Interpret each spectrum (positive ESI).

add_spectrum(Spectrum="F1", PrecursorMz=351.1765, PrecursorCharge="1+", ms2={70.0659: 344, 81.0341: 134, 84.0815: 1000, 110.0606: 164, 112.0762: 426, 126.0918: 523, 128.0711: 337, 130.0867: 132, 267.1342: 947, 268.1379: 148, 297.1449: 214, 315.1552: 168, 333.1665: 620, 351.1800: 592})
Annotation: Precursor loses H2O to 333.1665, 3 H2O to 297.1449. Fragments with one fitting formula: 128.0711 C6H10NO2+, 126.0918 C7H12NO+, 112.0762 C6H10NO+, 110.0606 C6H8NO+, 84.0815 C5H10N+. Commonly read as 84.0815 (lysine or pipecolate immonium), though other structures fit. No confident formula. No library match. RT 0.8 min.

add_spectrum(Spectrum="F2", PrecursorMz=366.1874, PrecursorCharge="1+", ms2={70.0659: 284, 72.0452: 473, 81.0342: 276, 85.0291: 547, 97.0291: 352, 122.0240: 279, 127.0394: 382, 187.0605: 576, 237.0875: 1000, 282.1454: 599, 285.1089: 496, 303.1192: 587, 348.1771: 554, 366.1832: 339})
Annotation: Precursor loses H2O to 348.1771. Tentative composition C14H28N3O8+. Estimated probability 0.61. RT 0.8 min.

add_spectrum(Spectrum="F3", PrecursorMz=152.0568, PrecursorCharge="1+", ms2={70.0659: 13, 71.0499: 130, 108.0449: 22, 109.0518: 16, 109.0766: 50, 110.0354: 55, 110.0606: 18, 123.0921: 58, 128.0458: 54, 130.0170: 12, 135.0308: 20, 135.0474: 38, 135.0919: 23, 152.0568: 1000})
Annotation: Precursor loses NH3 to 135.0308, HNCO to 109.0518. Composition C5H6N5O+; not identified further. RT 0.8 min.

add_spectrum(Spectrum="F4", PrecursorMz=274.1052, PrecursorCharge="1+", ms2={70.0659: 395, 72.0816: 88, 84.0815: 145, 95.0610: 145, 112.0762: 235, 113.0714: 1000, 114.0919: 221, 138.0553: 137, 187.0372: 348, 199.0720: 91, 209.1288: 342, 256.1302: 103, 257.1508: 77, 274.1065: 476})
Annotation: Tentative composition C10H21KNO5+. Another ion of the same compound would help confirm this. RT 0.7 min.

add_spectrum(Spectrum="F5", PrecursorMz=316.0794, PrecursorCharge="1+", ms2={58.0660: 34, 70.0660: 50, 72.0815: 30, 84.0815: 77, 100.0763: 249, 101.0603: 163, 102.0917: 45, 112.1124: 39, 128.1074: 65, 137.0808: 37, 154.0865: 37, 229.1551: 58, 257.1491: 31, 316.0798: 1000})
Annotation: Fragments with one fitting formula: 128.1074 C7H14NO+, 102.0917 C5H12NO+, 101.0603 C5H9O2+, 100.0763 C5H10NO+, 84.0815 C5H10N+. Commonly read as 84.0815 (lysine or pipecolate immonium), though other structures fit. Ranked ion formulas (unconfirmed): C9H19NO9P+ (score 0.72, explains 69%); C11H19KNO7+ (score 0.14, explains 69%). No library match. RT 0.7 min.

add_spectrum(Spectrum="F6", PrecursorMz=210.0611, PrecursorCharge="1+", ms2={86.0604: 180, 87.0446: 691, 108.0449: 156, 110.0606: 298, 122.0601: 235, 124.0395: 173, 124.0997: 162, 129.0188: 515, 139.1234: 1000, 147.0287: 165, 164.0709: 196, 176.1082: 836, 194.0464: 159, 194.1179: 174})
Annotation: Composition C6H12NO7+; not identified further. This scan alone may not settle the call. RT 0.8 min.

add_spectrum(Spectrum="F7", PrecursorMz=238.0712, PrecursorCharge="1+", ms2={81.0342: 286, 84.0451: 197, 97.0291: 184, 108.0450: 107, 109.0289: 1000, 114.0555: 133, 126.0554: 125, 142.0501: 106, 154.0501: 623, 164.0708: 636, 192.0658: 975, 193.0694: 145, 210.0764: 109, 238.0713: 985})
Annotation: Precursor loses CO to 210.0764, CH2O2 to 192.0658, C2H2O3 to 164.0708, C5H7NO3 to 109.0289. Ion C11H12NO5+, likely [M+H]+ of C11H11NO5; structure open. Likely class: Carboxylic acids and derivatives. Estimated probability 0.79. RT 0.8 min.
Ranked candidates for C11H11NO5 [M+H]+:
- O=C(CN1C(=O)CCC1C(=O)O)c1ccco1, p=38%
- none of these, p=62%

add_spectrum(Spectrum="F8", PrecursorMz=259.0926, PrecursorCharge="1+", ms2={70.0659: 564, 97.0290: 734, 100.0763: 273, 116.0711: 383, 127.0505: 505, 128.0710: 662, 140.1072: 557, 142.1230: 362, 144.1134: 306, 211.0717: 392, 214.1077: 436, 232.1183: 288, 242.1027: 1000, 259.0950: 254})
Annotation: Precursor loses C5H8O4 to 127.0505. Tentative composition C10H15N2O6+. This scan alone may not settle the call. Estimated probability 0.82. RT 0.7 min.
Ranked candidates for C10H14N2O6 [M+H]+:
- CC1(O)CN2C(=NC1=O)OC1C(O)C(CO)OC12, p=7%
- O=C(O)CCC1N=C(O)C(CCC(=O)O)N=C1O, p=3%
- none of these, p=90%

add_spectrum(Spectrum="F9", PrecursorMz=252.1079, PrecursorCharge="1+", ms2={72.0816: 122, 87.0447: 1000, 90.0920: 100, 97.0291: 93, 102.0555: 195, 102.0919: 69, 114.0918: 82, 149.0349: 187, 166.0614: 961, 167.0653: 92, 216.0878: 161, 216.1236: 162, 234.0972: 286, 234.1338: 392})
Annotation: Precursor loses H2O to 234.0972, 2 H2O to 216.0878. Fragments with one fitting formula: 166.0614 C7H8N3O2+, 149.0349 C7H5N2O2+, 102.0555 C4H8NO2+, 87.0447 C4H7O2+, 72.0816 C4H10N+. No confident formula. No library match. RT 0.7 min.

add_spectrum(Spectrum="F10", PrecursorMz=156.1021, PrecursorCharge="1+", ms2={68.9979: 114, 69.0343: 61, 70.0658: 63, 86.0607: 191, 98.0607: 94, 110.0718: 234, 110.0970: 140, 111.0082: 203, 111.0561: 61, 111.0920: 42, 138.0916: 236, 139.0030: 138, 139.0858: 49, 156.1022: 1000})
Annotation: Precursor loses H2O to 138.0916, CH2O2 to 110.0970. Ion C8H14NO2+, likely [M+H]+ of C8H13NO2; structure open. Estimated probability 0.81. RT 0.8 min.

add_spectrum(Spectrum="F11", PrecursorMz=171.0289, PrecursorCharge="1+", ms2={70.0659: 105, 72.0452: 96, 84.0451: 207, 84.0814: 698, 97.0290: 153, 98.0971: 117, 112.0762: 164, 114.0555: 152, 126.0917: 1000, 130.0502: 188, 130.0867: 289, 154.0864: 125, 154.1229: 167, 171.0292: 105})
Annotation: Precursor loses C2H2O3 to 97.0290. Fragments with one fitting formula: 97.0290 C5H5O2+. No confident formula. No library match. RT 0.8 min.

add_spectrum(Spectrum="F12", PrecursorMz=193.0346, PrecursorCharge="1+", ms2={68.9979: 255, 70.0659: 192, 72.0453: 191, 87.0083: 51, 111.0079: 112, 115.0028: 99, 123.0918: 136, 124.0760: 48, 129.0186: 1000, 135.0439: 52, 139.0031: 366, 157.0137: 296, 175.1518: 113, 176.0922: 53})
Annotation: Precursor loses 2 H2O to 157.0137, 3 H2O to 139.0031, CH2O2 + H2O to 129.0186. Fragments with one fitting formula: 129.0186 C5H5O4+, 115.0028 C4H3O4+, 87.0083 C3H3O3+. No confident formula. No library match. RT 0.8 min.

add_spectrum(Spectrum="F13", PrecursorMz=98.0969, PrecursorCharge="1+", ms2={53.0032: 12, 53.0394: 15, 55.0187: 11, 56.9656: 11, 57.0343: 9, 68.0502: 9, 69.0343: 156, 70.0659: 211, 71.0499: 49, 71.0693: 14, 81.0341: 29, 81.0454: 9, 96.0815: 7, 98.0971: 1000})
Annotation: Precursor loses C2H4 to 70.0659. Ion C6H12N+, likely [M+H]+ of C6H11N; structure open. RT 0.8 min.

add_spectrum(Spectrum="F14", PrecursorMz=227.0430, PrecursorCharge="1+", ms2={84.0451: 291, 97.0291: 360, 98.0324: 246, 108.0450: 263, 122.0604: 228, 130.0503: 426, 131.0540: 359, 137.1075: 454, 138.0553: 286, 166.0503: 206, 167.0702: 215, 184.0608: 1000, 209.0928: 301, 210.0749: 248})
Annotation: Fragments with one fitting formula: 166.0503 C8H8NO3+, 130.0503 C5H8NO3+, 108.0450 C6H6NO+, 97.0291 C5H5O2+, 84.0451 C4H6NO+. Commonly read as 84.0451 (glutamate or glutamine fragment), though other structures fit. No confident formula. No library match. RT 0.8 min.

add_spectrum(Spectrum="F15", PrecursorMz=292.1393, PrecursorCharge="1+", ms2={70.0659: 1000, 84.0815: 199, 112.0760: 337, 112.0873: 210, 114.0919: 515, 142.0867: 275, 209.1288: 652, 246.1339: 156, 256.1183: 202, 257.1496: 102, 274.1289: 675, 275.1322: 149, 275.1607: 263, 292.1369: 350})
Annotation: Precursor loses H2O to 274.1289, 2 H2O to 256.1183, CH2O2 to 246.1339, C6H12O6 to 112.0760. Ion C12H22NO7+, likely [M+H]+ of C12H21NO7; structure open. Estimated probability 0.87. RT 0.8 min.

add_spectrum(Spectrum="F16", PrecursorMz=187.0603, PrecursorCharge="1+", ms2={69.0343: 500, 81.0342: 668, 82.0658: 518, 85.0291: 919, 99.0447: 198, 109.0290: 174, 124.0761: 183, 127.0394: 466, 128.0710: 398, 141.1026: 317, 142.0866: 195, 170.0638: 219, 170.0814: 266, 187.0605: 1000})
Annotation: Precursor loses C2H4O2 to 127.0394. Tentative composition C8H11O5+. Estimated probability 0.79. RT 0.7 min.
Ranked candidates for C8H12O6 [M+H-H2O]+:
- CC(=O)OC1C2OCC(O2)C(O)C1O, p=8%
- CC(=O)OC1C(O)C2COC(O2)C1O, p=6%
- none of these, p=86%

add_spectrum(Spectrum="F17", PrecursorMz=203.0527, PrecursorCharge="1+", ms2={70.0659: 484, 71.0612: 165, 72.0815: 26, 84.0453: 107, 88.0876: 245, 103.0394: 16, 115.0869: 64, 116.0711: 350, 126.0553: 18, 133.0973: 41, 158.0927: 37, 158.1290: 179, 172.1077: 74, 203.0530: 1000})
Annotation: No confident formula. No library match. RT 0.7 min.

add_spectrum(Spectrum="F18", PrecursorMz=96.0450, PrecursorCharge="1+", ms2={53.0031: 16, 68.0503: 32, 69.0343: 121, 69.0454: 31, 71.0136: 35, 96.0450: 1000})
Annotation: Precursor loses HCN to 69.0343, CO to 68.0503. Fragments with one fitting formula: 69.0343 C4H5O+. No confident formula. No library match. RT 0.8 min.

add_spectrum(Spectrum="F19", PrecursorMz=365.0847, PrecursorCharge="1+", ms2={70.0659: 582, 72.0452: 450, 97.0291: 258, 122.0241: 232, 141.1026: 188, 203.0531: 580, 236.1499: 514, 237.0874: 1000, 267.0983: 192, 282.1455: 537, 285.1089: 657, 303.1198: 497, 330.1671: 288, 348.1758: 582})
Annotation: Fragments with one fitting formula: 141.1026 C7H13N2O+, 97.0291 C5H5O2+. No confident formula. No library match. RT 0.8 min.

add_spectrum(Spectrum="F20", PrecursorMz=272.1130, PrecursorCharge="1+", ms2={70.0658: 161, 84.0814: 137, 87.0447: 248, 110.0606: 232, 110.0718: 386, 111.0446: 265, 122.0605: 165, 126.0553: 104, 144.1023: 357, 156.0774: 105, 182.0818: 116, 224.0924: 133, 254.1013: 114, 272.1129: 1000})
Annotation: Precursor loses C6H10O4 to 126.0553, C6H10O5 to 110.0606. Ion C12H18NO6+, likely [M+H]+ of C12H17NO6; structure open. This scan alone may not settle the call. Estimated probability 0.70. RT 0.8 min.

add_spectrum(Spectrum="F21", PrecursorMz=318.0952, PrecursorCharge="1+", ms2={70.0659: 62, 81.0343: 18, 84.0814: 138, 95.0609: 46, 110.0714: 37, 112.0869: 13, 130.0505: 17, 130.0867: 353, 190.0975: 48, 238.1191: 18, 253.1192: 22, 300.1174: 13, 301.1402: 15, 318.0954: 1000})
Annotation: Tentative composition C11H21KNO7+. Another ion of the same compound would help confirm this. Estimated probability 0.53. RT 0.8 min.

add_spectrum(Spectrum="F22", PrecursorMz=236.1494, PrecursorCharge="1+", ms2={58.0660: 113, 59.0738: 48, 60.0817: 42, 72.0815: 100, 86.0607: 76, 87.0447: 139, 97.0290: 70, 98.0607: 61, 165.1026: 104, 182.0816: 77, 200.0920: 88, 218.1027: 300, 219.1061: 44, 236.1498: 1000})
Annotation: Ion C10H22NO5+, likely [M+H]+ of C10H21NO5; structure open. This scan alone may not settle the call. Estimated probability 0.91. RT 0.7 min.

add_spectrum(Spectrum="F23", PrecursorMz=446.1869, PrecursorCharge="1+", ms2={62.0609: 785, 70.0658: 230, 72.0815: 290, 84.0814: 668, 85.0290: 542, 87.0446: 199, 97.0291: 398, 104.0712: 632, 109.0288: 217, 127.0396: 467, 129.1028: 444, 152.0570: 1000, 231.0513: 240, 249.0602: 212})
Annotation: Tentative composition C16H32NO13+. Another ion of the same compound would help confirm this. Estimated probability 0.87. RT 0.7 min.

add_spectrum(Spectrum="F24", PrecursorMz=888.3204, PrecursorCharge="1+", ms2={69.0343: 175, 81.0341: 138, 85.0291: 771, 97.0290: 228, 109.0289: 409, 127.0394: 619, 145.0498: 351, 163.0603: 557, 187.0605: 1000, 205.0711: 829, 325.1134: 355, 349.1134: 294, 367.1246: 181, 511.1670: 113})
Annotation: Ion C32H58NO27+, likely [M+NH4]+ of C32H54O27; structure open. Estimated probability 0.86. RT 0.8 min.

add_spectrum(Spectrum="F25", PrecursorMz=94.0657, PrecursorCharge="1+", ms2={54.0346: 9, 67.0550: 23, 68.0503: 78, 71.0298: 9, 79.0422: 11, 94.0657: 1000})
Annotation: Precursor loses HCN to 67.0550. Tentative composition C6H8N+. Estimated probability 0.83. RT 0.7 min.

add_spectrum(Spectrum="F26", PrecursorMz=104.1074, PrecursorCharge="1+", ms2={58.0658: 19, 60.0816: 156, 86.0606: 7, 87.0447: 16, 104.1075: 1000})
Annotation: Precursor loses C2H6O to 58.0658. [M]+ of C5H14NO; a weak lead is Choline, C[N+](C)(C)CCO or something close to it. Estimated probability 0.62. RT 0.8 min.
Ranked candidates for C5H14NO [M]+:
- Choline, C[N+](C)(C)CCO, p=46%
- none of these, p=54%

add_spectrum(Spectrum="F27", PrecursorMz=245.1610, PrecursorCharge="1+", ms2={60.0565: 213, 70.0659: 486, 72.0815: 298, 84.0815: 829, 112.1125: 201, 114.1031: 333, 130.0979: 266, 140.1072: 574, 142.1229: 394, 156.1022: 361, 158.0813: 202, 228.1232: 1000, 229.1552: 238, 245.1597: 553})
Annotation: Fragments with one fitting formula: 156.1022 C8H14NO2+, 142.1229 C8H16NO+, 140.1072 C8H14NO+, 114.1031 C5H12N3+, 84.0815 C5H10N+. Commonly read as 84.0815 (lysine or pipecolate immonium), though other structures fit. Ranked ion formulas (unconfirmed): C10H21N4O3+ (score 0.39, explains 66%). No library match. RT 0.7 min.

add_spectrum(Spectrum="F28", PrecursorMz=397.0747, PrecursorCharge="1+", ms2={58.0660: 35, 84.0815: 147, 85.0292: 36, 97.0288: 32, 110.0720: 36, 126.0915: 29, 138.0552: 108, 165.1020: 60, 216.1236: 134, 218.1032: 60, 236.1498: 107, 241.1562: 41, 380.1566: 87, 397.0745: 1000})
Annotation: Fragments with one fitting formula: 138.0552 C7H8NO2+, 110.0720 C5H8N3+, 97.0288 C5H5O2+, 85.0292 C4H5O2+, 84.0815 C5H10N+. Commonly read as 110.0720 (histidine immonium), 84.0815 (lysine or pipecolate immonium), though other structures fit. No confident formula. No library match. RT 0.7 min.

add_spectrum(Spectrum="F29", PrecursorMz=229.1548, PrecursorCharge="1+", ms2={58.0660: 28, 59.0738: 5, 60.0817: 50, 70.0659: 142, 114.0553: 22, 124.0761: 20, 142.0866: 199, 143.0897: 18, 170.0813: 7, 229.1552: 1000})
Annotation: Likely Tmap, CC(C(=O)N1CCCC1C(=O)[O-])[N+](C)(C)C (C11H21N2O3, [M]+). Estimated probability 0.71. RT 0.8 min.
Ranked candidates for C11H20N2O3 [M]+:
- Tmap, CC(C(=O)N1CCCC1C(=O)[O-])[N+](C)(C)C, p=71%
- none of these, p=29%

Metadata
Organism or sample type: Cyrtopodium glutiniferum
Instrument: Q Exactive Plus
Preparation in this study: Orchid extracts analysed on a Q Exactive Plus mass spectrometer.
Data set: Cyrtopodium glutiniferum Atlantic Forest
